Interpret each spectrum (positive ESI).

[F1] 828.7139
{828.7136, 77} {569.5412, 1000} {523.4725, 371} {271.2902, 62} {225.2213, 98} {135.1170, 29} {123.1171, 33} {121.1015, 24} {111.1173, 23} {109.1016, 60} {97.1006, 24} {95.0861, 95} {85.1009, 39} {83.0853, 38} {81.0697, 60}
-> Tentative composition C51H96NaO6+. The selected precursor is its M+1 isotope peak. The spectrum may be mixed. RT = 16.3 min Collision energy 25.

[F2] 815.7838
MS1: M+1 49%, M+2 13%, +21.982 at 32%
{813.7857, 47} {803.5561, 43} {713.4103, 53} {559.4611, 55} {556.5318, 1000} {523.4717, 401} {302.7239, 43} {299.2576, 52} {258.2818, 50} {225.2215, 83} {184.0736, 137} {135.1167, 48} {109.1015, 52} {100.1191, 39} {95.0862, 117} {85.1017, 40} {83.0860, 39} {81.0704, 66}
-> Low-mass fragments fit 109.1015 C8H13+, 95.0862 C7H11+, 81.0704 C6H9+. RT = 16.1 min Collision energy 25.

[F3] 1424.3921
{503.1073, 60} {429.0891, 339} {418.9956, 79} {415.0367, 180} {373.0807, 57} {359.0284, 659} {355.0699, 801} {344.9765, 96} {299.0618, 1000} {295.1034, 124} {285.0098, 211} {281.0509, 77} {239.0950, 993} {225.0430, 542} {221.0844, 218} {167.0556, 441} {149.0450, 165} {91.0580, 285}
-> Reads as siloxane background ion. RT = 16.2 min Collision energy 25.

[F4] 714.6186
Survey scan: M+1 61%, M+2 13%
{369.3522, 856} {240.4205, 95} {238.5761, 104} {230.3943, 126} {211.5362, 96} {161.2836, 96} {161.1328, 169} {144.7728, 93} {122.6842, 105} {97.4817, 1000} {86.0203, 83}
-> Probably CE 22:6, C49H76O2, as [M+NH4]+. Some main peaks are unassigned, so the spectrum may be mixed. RT = 16.1 min Collision energy 25.

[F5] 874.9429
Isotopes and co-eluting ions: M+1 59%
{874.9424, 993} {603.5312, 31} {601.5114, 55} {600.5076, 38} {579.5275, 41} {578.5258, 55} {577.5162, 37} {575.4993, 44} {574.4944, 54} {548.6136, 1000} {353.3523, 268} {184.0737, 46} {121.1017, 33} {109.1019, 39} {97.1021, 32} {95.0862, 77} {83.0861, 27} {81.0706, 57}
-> Low-mass fragments fit 95.0862 C7H11+, 81.0706 C6H9+. RT = 16.1 min Collision energy 25.

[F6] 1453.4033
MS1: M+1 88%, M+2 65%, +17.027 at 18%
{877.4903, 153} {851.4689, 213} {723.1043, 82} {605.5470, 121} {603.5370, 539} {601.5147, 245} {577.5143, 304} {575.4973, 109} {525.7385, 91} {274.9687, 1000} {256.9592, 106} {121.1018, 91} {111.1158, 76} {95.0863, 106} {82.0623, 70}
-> Low-mass fragments fit 121.1018 C9H13+, 95.0863 C7H11+. RT = 16.2 min Collision energy 25.

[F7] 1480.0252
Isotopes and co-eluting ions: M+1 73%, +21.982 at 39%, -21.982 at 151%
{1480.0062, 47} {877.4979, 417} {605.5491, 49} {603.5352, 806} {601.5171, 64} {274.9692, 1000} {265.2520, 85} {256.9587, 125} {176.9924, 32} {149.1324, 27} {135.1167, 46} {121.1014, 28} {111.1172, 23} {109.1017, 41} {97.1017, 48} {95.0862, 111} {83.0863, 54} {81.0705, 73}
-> Tentative composition C81H150NaO17P2+. RT = 16.1 min Collision energy 25.

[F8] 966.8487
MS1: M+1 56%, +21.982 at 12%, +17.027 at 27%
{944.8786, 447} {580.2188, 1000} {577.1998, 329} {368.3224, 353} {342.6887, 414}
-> Tentative composition C62H112NO6+. Some main peaks are unassigned, so the spectrum may be mixed. RT = 16.2 min Collision energy 25.

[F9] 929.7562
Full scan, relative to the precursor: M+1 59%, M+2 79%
{929.7568, 1000}[C59H102NaO6+ (precursor)] {701.5488, 21}[C45H74NaO4+] {675.5340, 19}[C43H72NaO4+] {673.5197, 16}[C43H70NaO4+] {647.5020, 77}[C41H68NaO4+] {625.5158, 39} {623.4973, 9} {571.4734, 41} {549.4898, 32}[C35H65O4+] {381.2794, 18}[C26H37O2+] {184.0741, 21}[C9H12O4+•] {121.1021, 13}[C9H13+] {109.1020, 16}[C8H13+] {105.0702, 9}[C8H9+] {95.0864, 21}[C7H11+] {93.0706, 9}[C7H9+] {83.0866, 9}[C6H11+] {81.0707, 25}[C6H9+]
-> Likely formula C59H102O6 ([M+Na]+, ion C59H102NaO6+). RT = 16.1 min Collision energy 25.

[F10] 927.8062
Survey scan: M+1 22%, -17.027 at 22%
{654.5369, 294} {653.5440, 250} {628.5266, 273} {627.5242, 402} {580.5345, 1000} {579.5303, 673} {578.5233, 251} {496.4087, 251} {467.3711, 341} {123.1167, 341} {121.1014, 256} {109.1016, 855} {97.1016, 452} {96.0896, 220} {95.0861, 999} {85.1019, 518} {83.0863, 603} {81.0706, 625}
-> Low-mass fragments fit 121.1014 C9H13+, 109.1016 C8H13+, 97.1016 C7H13+, 95.0861 C7H11+, 85.1019 C6H13+, 83.0863 C6H11+, 81.0706 C6H9+. RT = 16.2 min Collision energy 25.

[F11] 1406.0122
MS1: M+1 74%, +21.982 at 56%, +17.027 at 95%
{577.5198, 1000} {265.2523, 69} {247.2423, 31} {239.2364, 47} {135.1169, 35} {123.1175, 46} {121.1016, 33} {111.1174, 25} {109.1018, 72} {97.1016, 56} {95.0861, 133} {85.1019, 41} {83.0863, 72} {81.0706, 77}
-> Composition C77H147O17P2+; not identified further. Some main peaks are unassigned, so the spectrum may be mixed. RT = 16.1 min Collision energy 25.

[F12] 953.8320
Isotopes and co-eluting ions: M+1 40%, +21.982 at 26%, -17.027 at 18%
{679.5609, 277} {654.5381, 590}[C41H70N2O4+•] {653.5411, 485}[C42H71NO4+•] {606.5486, 508}[C38H72NO4+] {605.5426, 885}[C41H69N2O+] {604.5389, 479} {397.0917, 300} {265.2516, 275} {135.1163, 283} {111.1172, 266}[C8H15+] {110.1055, 246} {109.1016, 580}[C8H13+] {97.1016, 405}[C7H13+] {95.0859, 1000}[C7H11+] {93.0703, 264}[C7H9+] {83.0863, 541}[C6H11+] {81.0705, 651}[C6H9+] {79.0549, 318}[C6H7+]
-> Tentative composition C60H109N2O6+. Another ion of the same compound would help confirm this. RT = 16.2 min Collision energy 25.

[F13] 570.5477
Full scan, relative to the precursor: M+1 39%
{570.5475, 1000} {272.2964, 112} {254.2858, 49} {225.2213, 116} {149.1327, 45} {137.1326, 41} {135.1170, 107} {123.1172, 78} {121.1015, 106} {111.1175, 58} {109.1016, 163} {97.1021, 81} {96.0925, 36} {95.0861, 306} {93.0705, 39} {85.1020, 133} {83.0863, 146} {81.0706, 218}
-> Low-mass fragments fit 149.1327 C11H17+, 137.1326 C10H17+, 135.1170 C10H15+, 123.1172 C9H15+, 121.1015 C9H13+, 111.1175 C8H15+, 109.1016 C8H13+, 97.1021 C7H13+, 95.0861 C7H11+, 93.0705 C7H9+, 85.1020 C6H13+, 83.0863 C6H11+, 81.0706 C6H9+. RT = 16.2 min Collision energy 25.

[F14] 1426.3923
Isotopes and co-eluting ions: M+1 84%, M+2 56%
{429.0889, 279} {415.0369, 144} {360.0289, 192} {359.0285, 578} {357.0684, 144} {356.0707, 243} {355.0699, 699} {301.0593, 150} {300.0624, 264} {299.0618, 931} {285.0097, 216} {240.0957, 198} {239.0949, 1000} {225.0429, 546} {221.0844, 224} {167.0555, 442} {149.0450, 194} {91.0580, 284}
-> Reads as siloxane background ion. RT = 16.2 min Collision energy 25.

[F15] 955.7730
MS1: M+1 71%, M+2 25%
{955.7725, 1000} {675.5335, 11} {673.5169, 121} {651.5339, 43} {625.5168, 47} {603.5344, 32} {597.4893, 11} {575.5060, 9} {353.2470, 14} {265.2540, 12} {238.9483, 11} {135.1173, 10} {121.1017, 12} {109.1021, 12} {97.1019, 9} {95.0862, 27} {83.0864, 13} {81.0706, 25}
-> Composition C61H104NaO6+; not identified further. RT = 16.2 min Collision energy 25.

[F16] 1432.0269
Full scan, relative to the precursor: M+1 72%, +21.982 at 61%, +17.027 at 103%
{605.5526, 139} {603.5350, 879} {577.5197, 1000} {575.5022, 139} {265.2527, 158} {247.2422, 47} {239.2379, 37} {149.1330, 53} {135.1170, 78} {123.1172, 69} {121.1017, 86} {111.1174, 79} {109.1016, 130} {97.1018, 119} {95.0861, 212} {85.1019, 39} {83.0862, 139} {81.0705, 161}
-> Composition C79H149O17P2+; not identified further. Some main peaks are unassigned, so the spectrum may be mixed. RT = 16.1 min Collision energy 25.

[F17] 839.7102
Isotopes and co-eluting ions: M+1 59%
{839.7104, 1000}[C52H96NaO6+ (precursor)] {611.5022, 14}[C38H68NaO4+] {589.5219, 17}[C38H69O4+] {585.4863, 37}[C36H66NaO4+] {583.4750, 19} {571.4718, 36}[C35H64NaO4+] {563.5032, 31}[C34H68NaO4+] {561.4877, 17}[C34H66NaO4+] {557.4534, 47} {549.4896, 21}[C35H65O4+] {535.4738, 27} {211.2057, 8}[C14H27O+] {109.1017, 12}[C8H13+] {97.1018, 10}[C7H13+] {95.0863, 22}[C7H11+] {85.1021, 9}[C6H13+] {83.0864, 17}[C6H11+] {81.0706, 14}[C6H9+]
-> Composition C52H96NaO6+; not identified further. Likely class: Glycerolipids. RT = 16.1 min Collision energy 25.

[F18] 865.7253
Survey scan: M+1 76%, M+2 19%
{865.7259, 1000}[C54H98NaO6+ (precursor)] {858.9557, 20} {611.5042, 33} {609.4881, 59}[C38H66NaO4+] {597.4852, 36} {587.4971, 23} {583.4727, 59}[C36H64NaO4+] {563.5049, 24} {561.4862, 19}[C34H66NaO4+] {554.7181, 18} {441.3794, 17} {381.9464, 16} {335.8722, 15} {271.8265, 15} {109.1027, 18} {95.0862, 33}[C7H11+] {83.0863, 20}[C6H11+] {81.0709, 29}[C6H9+]
-> Likely formula C54H98O6 ([M+Na]+, ion C54H98NaO6+). RT = 16.2 min Collision energy 25.

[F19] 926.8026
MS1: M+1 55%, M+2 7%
{627.5267, 176} {579.5354, 1000}[C37H71O4+] {495.4039, 471} {467.3730, 448} {355.2848, 132}[C21H39O4+] {313.2739, 157} {239.2369, 134} {173.1177, 180}[C9H17O3+] {154.1228, 130}[C9H16NO+] {135.0808, 147}[C9H11O+] {125.0964, 136}[C8H13O+] {123.1172, 324}[C9H15+] {109.1016, 607}[C8H13+] {97.1019, 335}[C7H13+] {95.0861, 536}[C7H11+] {85.1020, 275}[C6H13+] {83.0863, 238}[C6H11+] {81.0707, 642}[C6H9+]
-> Tentative composition C55H108NO9+. RT = 16.1 min Collision energy 25.

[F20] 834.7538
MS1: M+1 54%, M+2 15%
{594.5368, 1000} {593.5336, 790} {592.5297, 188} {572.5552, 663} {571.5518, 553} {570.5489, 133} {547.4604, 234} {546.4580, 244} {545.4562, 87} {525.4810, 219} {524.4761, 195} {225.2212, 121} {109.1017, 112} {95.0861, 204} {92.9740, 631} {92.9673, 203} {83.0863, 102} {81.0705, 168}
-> Tentative composition C52H100NO6+. RT = 16.2 min Collision energy 25.

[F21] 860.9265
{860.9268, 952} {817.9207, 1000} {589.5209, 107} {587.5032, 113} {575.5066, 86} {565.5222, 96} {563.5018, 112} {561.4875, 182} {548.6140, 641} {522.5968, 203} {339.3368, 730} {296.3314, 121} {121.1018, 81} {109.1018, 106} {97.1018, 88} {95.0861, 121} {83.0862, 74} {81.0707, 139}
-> Low-mass fragments fit 121.1018 C9H13+, 109.1018 C8H13+, 97.1018 C7H13+, 95.0861 C7H11+, 83.0862 C6H11+, 81.0707 C6H9+. The spectrum may be mixed. RT = 16.3 min Collision energy 25.

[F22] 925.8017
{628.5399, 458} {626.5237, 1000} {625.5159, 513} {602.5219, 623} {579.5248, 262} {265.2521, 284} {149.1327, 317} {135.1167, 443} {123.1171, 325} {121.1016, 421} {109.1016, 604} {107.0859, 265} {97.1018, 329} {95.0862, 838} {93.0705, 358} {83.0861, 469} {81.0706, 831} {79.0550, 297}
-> Composition C59H106NO6+; not identified further. The selected precursor is its M+1 isotope peak. RT = 16.1 min Collision energy 25.

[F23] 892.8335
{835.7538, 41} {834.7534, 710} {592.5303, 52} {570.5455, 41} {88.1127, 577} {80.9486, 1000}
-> Tentative composition C56H110NO6+. The spectrum may be mixed. RT = 16.3 min Collision energy 25.

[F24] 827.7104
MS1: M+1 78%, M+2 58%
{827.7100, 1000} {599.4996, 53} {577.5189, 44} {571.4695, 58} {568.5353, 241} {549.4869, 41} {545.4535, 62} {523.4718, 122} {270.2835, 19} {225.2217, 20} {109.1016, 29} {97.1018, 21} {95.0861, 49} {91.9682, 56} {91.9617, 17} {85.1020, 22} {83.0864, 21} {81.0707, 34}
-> Composition C51H96NaO6+; not identified further. RT = 16.3 min Collision energy 25.

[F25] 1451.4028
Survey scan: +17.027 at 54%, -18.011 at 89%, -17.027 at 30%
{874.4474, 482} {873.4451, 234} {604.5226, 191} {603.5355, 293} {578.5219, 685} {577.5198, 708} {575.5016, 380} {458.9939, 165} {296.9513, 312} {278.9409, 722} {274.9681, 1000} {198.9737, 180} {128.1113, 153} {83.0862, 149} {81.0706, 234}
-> Low-mass fragments fit 83.0862 C6H11+, 81.0706 C6H9+. RT = 16.2 min Collision energy 25.

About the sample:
MS platform: Thermo Q Exactive Orbitrap
Run details: method: positive ion mode; run type: pooled QC; chromatography: Reversed phase; ACQUITY UPLC CSH C18 (150 x 2.1mm,1.7um); sample source: Renal cancer cells (RCC4) Factor Value[Ion; material: Renal cancer cells (RCC4)
Project: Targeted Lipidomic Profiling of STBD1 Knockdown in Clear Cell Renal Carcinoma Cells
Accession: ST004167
